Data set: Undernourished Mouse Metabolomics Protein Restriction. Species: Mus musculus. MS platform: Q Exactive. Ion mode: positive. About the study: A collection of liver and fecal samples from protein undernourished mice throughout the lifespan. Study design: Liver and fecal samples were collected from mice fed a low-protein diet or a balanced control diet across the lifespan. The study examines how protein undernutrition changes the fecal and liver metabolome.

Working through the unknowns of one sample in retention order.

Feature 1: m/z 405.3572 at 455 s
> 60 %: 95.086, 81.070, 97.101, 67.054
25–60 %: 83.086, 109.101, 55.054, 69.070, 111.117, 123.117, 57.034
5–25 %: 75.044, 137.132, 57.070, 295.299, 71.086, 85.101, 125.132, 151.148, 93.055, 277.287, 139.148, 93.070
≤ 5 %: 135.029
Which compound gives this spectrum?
Formula candidates: C23H49O5+ (score 0.79, explains 100%). If right, neutral C23H48O5, [M+H]+. Assuming C23H49O5+: fragment formulas: 295.299 C20H39O+, 151.148 C11H19+, 139.148 C10H19+, 137.132 C10H17+, 125.132 C9H17+, 123.117 C9H15+, 111.117 C8H15+, 109.101 C8H13+, 97.101 C7H13+, 95.086 C7H11+, 93.070 C7H9+, 93.055 C3H9O3+, 85.101 C6H13+, 83.086 C6H11+, 81.070 C6H9+, 75.044 C3H7O2+, 71.086 C5H11+, 69.070 C5H9+, 67.054 C5H7+, 57.070 C4H9+, 57.034 C3H5O+, 55.054 C4H7+.

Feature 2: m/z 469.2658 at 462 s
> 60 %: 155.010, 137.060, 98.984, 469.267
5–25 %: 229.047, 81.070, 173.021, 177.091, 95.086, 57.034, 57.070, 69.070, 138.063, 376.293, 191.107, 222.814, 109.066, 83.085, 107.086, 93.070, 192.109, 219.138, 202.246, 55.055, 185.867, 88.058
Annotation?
Low-mass fragments fit 107.086 C8H11+, 95.086 C7H11+, 93.070 C7H9+, 83.085 C6H11+, 81.070 C6H9+, 69.070 C5H9+, 57.070 C4H9+, 57.034 C3H5O+, 55.055 C4H7+.

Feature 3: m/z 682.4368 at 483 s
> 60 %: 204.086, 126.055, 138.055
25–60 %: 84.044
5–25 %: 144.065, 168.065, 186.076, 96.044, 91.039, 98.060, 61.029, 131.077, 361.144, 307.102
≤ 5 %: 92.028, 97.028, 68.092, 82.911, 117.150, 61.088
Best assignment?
Low-mass fragments fit 144.065 C6H10NO3+, 138.055 C7H8NO2+, 126.055 C6H8NO2+, 98.060 C5H8NO+, 96.044 C5H6NO+, 91.039 C3H7O3+, 84.044 C4H6NO+, 61.029 C2H5O2+.

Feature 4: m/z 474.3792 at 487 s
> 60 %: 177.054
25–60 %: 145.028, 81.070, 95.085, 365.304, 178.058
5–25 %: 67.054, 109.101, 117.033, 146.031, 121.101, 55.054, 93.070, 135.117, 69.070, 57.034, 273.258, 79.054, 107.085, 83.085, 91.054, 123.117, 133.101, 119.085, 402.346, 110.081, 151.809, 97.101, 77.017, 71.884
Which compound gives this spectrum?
Low-mass fragments fit 135.117 C10H15+, 133.101 C10H13+, 123.117 C9H15+, 121.101 C9H13+, 119.085 C9H11+, 109.101 C8H13+, 107.085 C8H11+, 97.101 C7H13+, 95.085 C7H11+, 93.070 C7H9+, 91.054 C7H7+, 83.085 C6H11+, 81.070 C6H9+, 79.054 C6H7+, 69.070 C5H9+, 67.054 C5H7+, 57.034 C3H5O+, 55.054 C4H7+.
